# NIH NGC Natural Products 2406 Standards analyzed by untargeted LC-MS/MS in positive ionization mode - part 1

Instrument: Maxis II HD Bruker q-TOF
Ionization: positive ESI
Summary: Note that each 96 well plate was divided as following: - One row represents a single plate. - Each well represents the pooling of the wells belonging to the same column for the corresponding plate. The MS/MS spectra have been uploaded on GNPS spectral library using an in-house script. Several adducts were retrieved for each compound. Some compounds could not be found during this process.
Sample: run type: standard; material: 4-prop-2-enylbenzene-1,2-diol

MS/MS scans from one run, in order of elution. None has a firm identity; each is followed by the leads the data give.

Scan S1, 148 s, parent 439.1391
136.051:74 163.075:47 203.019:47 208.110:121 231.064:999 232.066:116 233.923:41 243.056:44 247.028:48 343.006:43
Ion formula probably C22H24NaO8+. Another ion of the same compound would help confirm this. Estimated probability 0.88.
Peak assignments: 203.019 C7H7O7+

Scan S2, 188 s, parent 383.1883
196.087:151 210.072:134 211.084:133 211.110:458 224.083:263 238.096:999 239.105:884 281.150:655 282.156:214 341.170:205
The ion is C23H27O5+. Much of the strong signal is not assigned to this ion.

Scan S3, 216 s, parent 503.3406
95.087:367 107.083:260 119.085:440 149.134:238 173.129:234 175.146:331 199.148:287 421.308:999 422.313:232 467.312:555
Ion formula probably C30H47O6+. Estimated probability 0.88.
Peak assignments: 467.312 C30H43O4+ (loss of 2 H2O); 421.308 C29H41O2+ (loss of CH6O4); 199.148 C15H19+; 149.134 C11H17+; 119.085 C9H11+

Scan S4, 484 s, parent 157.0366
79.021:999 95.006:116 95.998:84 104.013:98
Ion formula probably C4H13O2S2+. A better scan would help confirm this. Estimated probability 0.75.
Peak assignments: 79.021 C2H7OS+ (loss of C2H6OS)
